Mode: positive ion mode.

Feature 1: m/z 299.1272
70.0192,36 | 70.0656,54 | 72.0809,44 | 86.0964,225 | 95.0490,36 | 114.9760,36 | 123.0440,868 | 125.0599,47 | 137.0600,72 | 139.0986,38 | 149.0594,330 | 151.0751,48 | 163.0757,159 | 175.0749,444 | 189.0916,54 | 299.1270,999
Fragments with one fitting formula: 137.0600 C8H9O2+, 125.0599 C7H9O2+, 123.0440 C7H7O2+, 86.0964 C5H12N+, 72.0809 C4H10N+, 70.0656 C4H8N+. Eluted at 2.5 min.

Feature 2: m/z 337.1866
59.9708,37 | 70.0656,51 "C4H8N+" | 72.0806,67 "C4H10N+" | 84.0811,69 "C5H10N+" | 86.0964,53 "C5H12N+" | 98.0403,41 | 114.1026,210 "C5H12N3+" | 131.1289,51 "C5H15N4+" | 175.0395,274 "C10H7O3+ (loss of C6H18N4O)" | 201.8518,48 | 207.0650,999 "C11H11O4+ (loss of C5H14N4)" | 210.8448,51 | 337.1886,540 "C16H25N4O4+ precursor"
[M+H]+ of C16H24N4O4; probably Sinapoylagmatine, COc1cc(C=CC(=O)NCCCCN=C(N)N)cc(OC)c1O or a near isomer. Class: Cinnamic acids and derivatives. Eluted at 2.6 min.
Candidates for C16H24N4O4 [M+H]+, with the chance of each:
  0.19 Sinapoylagmatine, COc1cc(C=CC(=O)NCCCCN=C(N)N)cc(OC)c1O
  0.81 not listed

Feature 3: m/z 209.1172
69.0703,85 "C5H9+ (loss of C7H8O3)" | 71.0493,84 "C4H7O+ (loss of C8H10O2)" | 79.0544,190 "C6H7+ (loss of C6H10O3)" | 91.0543,67 "C7H7+ (loss of C5H10O3)" | 93.0697,199 "C7H9+ (loss of C5H8O3)" | 107.0490,68 "C7H7O+ (loss of C5H10O2)" | 107.0855,108 "C8H11+ (loss of C4H6O3)" | 121.0648,221 "C8H9O+ (loss of C4H8O2)" | 121.1011,199 "C9H13+ (loss of C3H4O3)" | 125.0601,80 "C7H9O2+ (loss of C5H8O)" | 131.0853,685 "C10H11+ (loss of C2H6O3)" | 145.1010,366 "C11H13+ (loss of CH2O2 + H2O)" | 147.0803,56 "C10H11O+ (loss of C2H6O2)" | 149.0607,72 "C9H9O2+ (loss of C3H8O)" | 149.0961,890 "C10H13O+ (loss of C2H4O2)" | 163.1117,530 "C11H15O+ (loss of CH2O2)" | 191.1064,507 "C12H15O2+ (loss of H2O)" | 209.1170,999 "C12H17O3+ precursor"
Tentatively 12-hydroxyjasmonic acid, O=C(O)CC1CCC(=O)C1CC=CCCO or a related isomer (C12H18O4, [M+H-H2O]+). Eluted at 2.6 min.
Candidates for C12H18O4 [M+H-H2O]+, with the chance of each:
  0.23 12-hydroxyjasmonic acid, O=C(O)CC1CCC(=O)C1CC=CCCO
  0.06 4'-hydroxyjasmonic acid, CC(O)C=CCC1C(=O)CCC1CC(=O)O
  0.71 not listed

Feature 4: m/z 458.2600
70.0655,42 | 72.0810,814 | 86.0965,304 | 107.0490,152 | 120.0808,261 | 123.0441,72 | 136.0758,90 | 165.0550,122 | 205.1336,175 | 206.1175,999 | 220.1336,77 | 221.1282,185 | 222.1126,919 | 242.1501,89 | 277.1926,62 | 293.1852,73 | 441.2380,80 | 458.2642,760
Fragments with one fitting formula: 136.0758 C8H10NO+, 123.0441 C7H7O2+, 120.0808 C8H10N+, 107.0490 C7H7O+, 86.0965 C5H12N+, 72.0810 C4H10N+. Eluted at 2.6 min.

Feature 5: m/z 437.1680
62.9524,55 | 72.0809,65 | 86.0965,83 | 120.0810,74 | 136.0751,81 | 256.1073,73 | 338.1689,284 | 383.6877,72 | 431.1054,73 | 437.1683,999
The ion is C22H26N2NaO6+. Another ion of the same compound would help confirm this. Eluted at 2.6 min.

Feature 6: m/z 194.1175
58.0656,196 "C3H8N+ (loss of C8H8O2)" | 91.0546,10 | 105.0697,11 | 107.0492,23 | 133.1012,134 "C10H13+ (loss of CH3NO2)" | 134.1044,61 | 135.0439,615 "C8H7O2+ (loss of C3H9N)" | 186.0380,10 | 194.1174,999 "C11H16NO2+ precursor"
[M]+ of C11H16NO2; best candidate, uncertain: (4-carboxyphenyl)methyl-trimethylazanium, C[N+](C)(C)Cc1ccc(C(=O)O)cc1. Eluted at 2.6 min.
Candidates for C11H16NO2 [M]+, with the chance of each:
  0.56 (4-carboxyphenyl)methyl-trimethylazanium, C[N+](C)(C)Cc1ccc(C(=O)O)cc1
  0.06 (3-carboxyphenyl)methyl-trimethylazanium, C[N+](C)(C)Cc1cccc(C(=O)O)c1
  0.38 not listed

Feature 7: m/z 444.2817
70.0654,58 "C4H8N+" | 72.0810,120 "C4H10N+" | 76.9132,47 | 84.0449,44 "C4H6NO+" | 86.0964,999 "C5H12N+" | 136.0762,68 "C8H10NO+" | 143.1178,278 "C7H15N2O+" | 157.1334,432 "C8H17N2O+" | 171.1134,188 "C8H15N2O2+" | 185.1287,253 "C9H17N2O2+" | 194.1429,52 | 242.1501,300 "C11H20N3O3+" | 306.2189,62 | 311.1534,52 | 327.2390,65 "C16H31N4O3+ (loss of C4H7NO3)" | 328.7846,53
Tentative composition C20H38N5O6+. Eluted at 2.6 min.

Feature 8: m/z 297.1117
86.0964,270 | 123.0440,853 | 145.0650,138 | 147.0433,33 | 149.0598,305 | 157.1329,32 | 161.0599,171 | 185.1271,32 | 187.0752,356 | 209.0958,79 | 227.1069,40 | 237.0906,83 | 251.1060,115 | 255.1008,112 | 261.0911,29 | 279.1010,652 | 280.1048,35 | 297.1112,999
Mass differences fit H2O to 279.1010, C2H2O to 255.1008, CH2O2 to 251.1060. Fragments with one fitting formula: 123.0440 C7H7O2+, 86.0964 C5H12N+. Eluted at 2.7 min.

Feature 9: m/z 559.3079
72.0810,225 "C4H10N+" | 86.0965,824 "C5H12N+" | 129.0658,91 "C5H9N2O2+" | 141.1021,87 "C7H13N2O+" | 155.1178,140 "C8H15N2O+" | 183.1126,151 "C9H15N2O2+" | 196.1444,164 "C10H18N3O+" | 197.1283,127 "C10H17N2O2+" | 200.1392,999 "C9H18N3O2+" | 201.0869,114 "C8H13N2O4+" | 214.1551,208 "C10H20N3O2+" | 215.1390,167 "C10H19N2O3+" | 219.1338,79 "C9H19N2O4+" | 228.1342,419 "C10H18N3O3+" | 242.1504,105 "C11H20N3O3+" | 243.1336,233 "C11H19N2O4+" | 332.1804,100 | 341.2182,230
Ion C24H43N6O9+, likely [M+H]+ of C24H42N6O9; structure open. Eluted at 2.7 min.

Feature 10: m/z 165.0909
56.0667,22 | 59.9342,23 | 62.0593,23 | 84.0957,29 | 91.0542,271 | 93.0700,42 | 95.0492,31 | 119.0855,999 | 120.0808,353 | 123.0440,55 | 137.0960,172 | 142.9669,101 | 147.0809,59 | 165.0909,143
Mass differences fit CO to 137.0960, CH2O2 to 119.0855. Fragments with one fitting formula: 137.0960 C9H13O+, 123.0440 C7H7O2+, 120.0808 C8H10N+, 119.0855 C9H11+, 91.0542 C7H7+. Eluted at 2.8 min.

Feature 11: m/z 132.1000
69.0702,75 "C5H9+ (loss of CH5NO2)" | 72.0809,11 | 72.9373,175 | 86.0601,19 | 86.0965,999 "C5H12N+ (loss of CH2O2)" | 87.0998,11 | 90.9031,45 | 90.9478,68 | 91.0543,29 | 105.0698,45 | 113.9636,101 | 122.0189,19 | 132.1019,22 "C6H14NO2+ precursor"
Ion C6H14NO2+, likely [M+H]+ of C6H13NO2; structure open. Class: Carboxylic acids and derivatives. Eluted at 2.8 min.
Candidates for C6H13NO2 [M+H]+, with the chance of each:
  0.16 Leucine, CC(C)CC(N)C(=O)O
  0.06 Isoleucine, CCC(C)C(N)C(=O)O
  0.78 not listed

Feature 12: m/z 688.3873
72.0811,340 "C4H10N+" | 84.0444,84 "C4H6NO+" | 86.0965,999 "C5H12N+" | 101.0709,66 "C4H9N2O+" | 131.1179,308 "C6H15N2O+" | 132.1013,33 | 159.1130,94 "C7H15N2O2+" | 199.0710,61 "C8H11N2O4+" | 208.0972,68 "C11H14NO3+" | 225.1244,137 | 240.0972,25 | 241.0832,33 | 242.1502,287 "C11H20N3O3+" | 258.1079,64 "C10H16N3O5+" | 298.1388,82 "C13H20N3O5+" | 316.1499,33 | 327.1295,31 | 371.1905,83 "C15H31O10+"
Ion C30H54N7O11+, likely [M+H]+ of C30H53N7O11; structure open. Eluted at 2.8 min.

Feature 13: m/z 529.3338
70.0654,95 "C4H8N+" | 72.0811,999 "C4H10N+" | 84.0445,71 "C4H6NO+" | 86.0965,562 "C5H12N+" | 101.0707,87 "C4H9N2O+" | 117.1022,194 "C5H13N2O+" | 120.0808,465 "C8H10N+" | 157.1336,570 "C8H17N2O+" | 166.0869,73 "C9H12NO2+" | 183.1125,118 "C9H15N2O2+" | 185.1285,635 "C9H17N2O2+" | 211.1079,83 "C10H15N2O3+" | 228.1346,979 "C10H18N3O3+" | 229.1181,324 "C10H17N2O4+" | 246.1442,274 "C10H20N3O4+" | 249.1244,78 "C13H17N2O3+" | 253.1182,207 "C12H17N2O4+" | 284.1970,79 "C14H26N3O3+"
Tentative composition C24H45N6O7+. Eluted at 2.9 min.

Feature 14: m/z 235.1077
120.0805,11 | 145.0755,14 | 146.0965,9 | 147.0916,170 "C9H11N2+ (loss of C3H4O3)" | 161.1070,49 "C10H13N2+ (loss of C2H2O3)" | 173.0705,46 "C10H9N2O+ (loss of C2H6O2)" | 189.1024,150 "C11H13N2O+ (loss of CH2O2)" | 191.0814,637 "C10H11N2O2+ (loss of C2H4O)" | 192.0848,13 | 207.1132,12 | 217.0973,886 "C12H13N2O2+ (loss of H2O)" | 218.1008,33 | 235.1077,999 "C12H15N2O3+ precursor"
[M+H]+ of C12H14N2O3; best candidate, uncertain: 4-(2-hydroxyethyl)-6,7-dimethyl-1H-quinoxaline-2,3-dione, Cc1cc2[nH]c(=O)c(=O)n(CCO)c2cc1C. Eluted at 2.9 min.
Candidates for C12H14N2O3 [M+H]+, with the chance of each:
  0.56 4-(2-hydroxyethyl)-6,7-dimethyl-1H-quinoxaline-2,3-dione, Cc1cc2[nH]c(=O)c(=O)n(CCO)c2cc1C
  0.44 not listed

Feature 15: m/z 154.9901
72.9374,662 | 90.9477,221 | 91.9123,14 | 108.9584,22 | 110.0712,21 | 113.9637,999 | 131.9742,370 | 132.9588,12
Reads as inorganic or metal-containing ion. Eluted at 2.9 min.

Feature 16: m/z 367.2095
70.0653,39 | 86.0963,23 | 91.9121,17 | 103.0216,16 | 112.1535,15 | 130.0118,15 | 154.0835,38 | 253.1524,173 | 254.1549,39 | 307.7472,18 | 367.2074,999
Fragments with one fitting formula: 86.0963 C5H12N+, 70.0653 C4H8N+. Eluted at 3.0 min.

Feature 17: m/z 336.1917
60.0035,25 | 70.0655,110 "C4H8N+" | 86.0964,302 "C5H12N+" | 120.0808,999 "C8H10N+" | 132.1020,44 "C6H14NO2+" | 143.1182,236 "C7H15N2O+ (loss of C10H11NO3)" | 171.1128,31 | 177.1019,68 "C10H13N2O+ (loss of C7H13NO3)" | 189.1235,108 "C8H17N2O3+ (loss of C9H9NO)" | 205.0973,37
Tentatively Gly-Leu-Phe, CC(C)CC(NC(=O)CN)C(=O)NC(Cc1ccccc1)C(=O)O or a related isomer (C17H25N3O4, [M+H]+). Eluted at 3.0 min.
Candidates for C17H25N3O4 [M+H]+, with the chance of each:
  0.29 Gly-Leu-Phe, CC(C)CC(NC(=O)CN)C(=O)NC(Cc1ccccc1)C(=O)O
  0.05 Gly-Phe-Leu, CC(C)CC(NC(=O)C(Cc1ccccc1)NC(=O)CN)C(=O)O
  0.05 Gly-Phe-Ile, CCC(C)C(NC(=O)C(Cc1ccccc1)NC(=O)CN)C(=O)O
  0.05 Gly-Ile-Phe, CCC(C)C(NC(=O)CN)C(=O)NC(Cc1ccccc1)C(=O)O
  0.56 not listed

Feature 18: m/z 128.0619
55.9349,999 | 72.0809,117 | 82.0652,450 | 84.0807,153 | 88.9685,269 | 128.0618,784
Reads as inorganic or metal-containing ion. This scan alone may not settle the call. Eluted at 3.0 min.

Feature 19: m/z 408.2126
56.9989,32 | 70.0654,39 | 84.0444,56 "C4H6NO+" | 86.0965,999 "C5H12N+" | 102.0552,55 "C4H8NO2+" | 120.0807,232 "C8H10N+" | 133.9242,36 | 136.0755,173 "C8H10NO+" | 166.0861,41 "C9H12NO2+" | 200.9165,36 | 215.1394,565 "C10H19N2O3+ (loss of C10H11NO3)" | 243.1337,235 "C11H19N2O4+ (loss of C9H11NO2)" | 249.1595,51 "C14H21N2O2+ (loss of C6H9NO4)" | 277.1177,150 "C14H17N2O4+ (loss of C6H13NO2)"
Tentatively Ile-Glu-Phe, CCC(C)C(N)C(=O)NC(CCC(=O)O)C(=O)NC(Cc1ccccc1)C(=O)O or a related isomer (C20H29N3O6, [M+H]+). Eluted at 3.0 min.
Candidates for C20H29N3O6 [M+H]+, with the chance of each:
  0.34 Ile-Glu-Phe, CCC(C)C(N)C(=O)NC(CCC(=O)O)C(=O)NC(Cc1ccccc1)C(=O)O
  0.09 Leu-Glu-Phe, CC(C)CC(N)C(=O)NC(CCC(=O)O)C(=O)NC(Cc1ccccc1)C(=O)O
  0.04 Glu-Ile-Phe, CCC(C)C(NC(=O)C(N)CCC(=O)O)C(=O)NC(Cc1ccccc1)C(=O)O
  0.53 not listed

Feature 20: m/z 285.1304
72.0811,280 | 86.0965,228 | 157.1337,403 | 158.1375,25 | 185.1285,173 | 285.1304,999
Fragments with one fitting formula: 86.0965 C5H12N+, 72.0811 C4H10N+. Eluted at 3.0 min.

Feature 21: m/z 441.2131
70.0653,353 "C4H8N+" | 72.0811,111 "C4H10N+" | 86.0965,400 "C5H12N+" | 97.0759,269 "C5H9N2+" | 98.0599,445 "C5H8NO+" | 114.1023,84 "C5H12N3+" | 120.0807,118 "C8H10N+" | 129.1026,74 "C6H13N2O+" | 157.1086,80 "C6H13N4O+" | 199.1804,228 "C11H23N2O+" | 204.7638,63 | 215.1383,109 "C10H19N2O3+" | 225.0912,391 "C15H13O2+" | 227.1752,294 "C12H23N2O2+" | 229.1555,87 "C11H21N2O3+" | 267.1016,95 "C17H15O3+ (loss of C6H14N4O2)" | 390.3507,66 | 441.2114,999 "C23H29N4O5+ precursor"
Ion C23H29N4O5+, likely [M+H]+ of C23H28N4O5; structure open. Eluted at 3.1 min.
Candidates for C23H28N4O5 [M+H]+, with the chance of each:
  0.13 N=C(N)NCCCCNC(=O)C1c2cc(CCC(=O)O)ccc2OC1c1ccc(O)cc1 (in silico)
  0.03 N=C(N)NCCCCNC(=O)C1C(c2ccc(O)cc2)C(C(=O)O)C1c1ccc(O)cc1 (in silico)
  0.84 not listed

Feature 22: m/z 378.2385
57.0106,26 | 58.9080,30 | 70.0654,28 | 72.0811,259 "C4H10N+" | 86.0964,999 "C5H12N+" | 106.1066,32 | 120.0807,552 "C8H10N+" | 169.1564,31 | 185.1647,408 "C10H21N2O+ (loss of C10H11NO3)" | 213.1599,130 "C11H21N2O2+ (loss of C9H11NO2)" | 233.1639,242 "C14H21N2O+ (loss of C6H11NO3)" | 261.1619,42 | 271.9669,35
Tentatively Val-Ile-Phe, CCC(C)C(NC(=O)C(N)C(C)C)C(=O)NC(Cc1ccccc1)C(=O)O or a related isomer (C20H31N3O4, [M+H]+). Class: Polypeptides. Eluted at 3.1 min.
Candidates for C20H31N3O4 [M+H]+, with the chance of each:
  0.19 Val-Leu-Phe, CC(C)CC(NC(=O)C(N)C(C)C)C(=O)NC(Cc1ccccc1)C(=O)O
  0.08 Val-Ile-Phe, CCC(C)C(NC(=O)C(N)C(C)C)C(=O)NC(Cc1ccccc1)C(=O)O
  0.73 not listed

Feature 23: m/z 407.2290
84.0444,52 "C4H6NO+" | 86.0966,294 "C5H12N+" | 91.9124,81 | 120.0807,999 "C8H10N+" | 120.9010,43 | 129.1025,45 "C6H13N2O+" | 143.1184,178 "C7H15N2O+" | 189.1233,86 "C8H17N2O3+" | 191.1182,439 "C11H15N2O+" | 219.1125,84 "C12H15N2O2+ (loss of C8H16N2O3)" | 221.1591,44
Ion C20H31N4O5+, likely [M+H]+ of C20H30N4O5; structure open. Eluted at 3.1 min.
Candidates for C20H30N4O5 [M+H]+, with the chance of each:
  0.10 CCC(C)C(NC(=O)CNC(=O)C(Cc1ccccc1)NC(=O)C(C)N)C(=O)O (in silico)
  0.03 CC(C)CC(NC(=O)CNC(=O)C(Cc1ccccc1)NC(=O)C(C)N)C(=O)O (in silico)
  0.87 not listed

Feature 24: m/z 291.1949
93.0699,110 "C7H9+ (loss of C11H18O3)" | 109.0649,132 "C7H9O+ (loss of C11H18O2)" | 119.0855,84 "C9H11+ (loss of C9H16O3)" | 121.0650,68 "C8H9O+ (loss of C10H18O2)" | 125.8727,72 | 131.0855,139 "C10H11+ (loss of C8H16O3)" | 135.0805,416 "C9H11O+ (loss of C9H16O2)" | 139.8705,63 | 145.1007,102 "C11H13+ (loss of C7H14O3)" | 149.0964,296 "C10H13O+ (loss of C8H14O2)" | 157.0861,63 "C8H13O3+ (loss of C10H14)" | 157.1005,65 "C12H13+ (loss of C6H14O3)" | 166.0861,999 | 201.1246,67 | 217.1586,104 "C15H21O+ (loss of C3H6O2)" | 273.1850,302 "C18H25O2+ (loss of H2O)" | 273.2152,71 | 291.1944,836 "C18H27O3+ precursor"
The ion is C18H27O3+. Eluted at 3.1 min.

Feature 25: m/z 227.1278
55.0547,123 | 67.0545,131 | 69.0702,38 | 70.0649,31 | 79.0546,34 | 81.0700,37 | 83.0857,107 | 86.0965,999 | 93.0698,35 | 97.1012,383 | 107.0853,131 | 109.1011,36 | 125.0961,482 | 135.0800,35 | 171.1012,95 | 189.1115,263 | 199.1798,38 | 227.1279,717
Fragments with one fitting formula: 125.0961 C8H13O+, 107.0853 C8H11+, 97.1012 C7H13+, 86.0965 C5H12N+, 83.0857 C6H11+, 67.0545 C5H7+, 55.0547 C4H7+. Eluted at 3.1 min.

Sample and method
Organism or sample type: Mus musculus
Mass spectrometer: Q Exactive
Treatment: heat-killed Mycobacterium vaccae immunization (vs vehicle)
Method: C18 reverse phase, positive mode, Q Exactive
Latitude and longitude as deposited: 40.10 N, 107.25 W
Setting: normal light:dark cycle
Social defeat: SD
Time: day -1
Material: feces
Strain: C57BL/6N
Dataset: ONR Primary - Stool
Tags: GNPS, stool, sleep, metabolomics
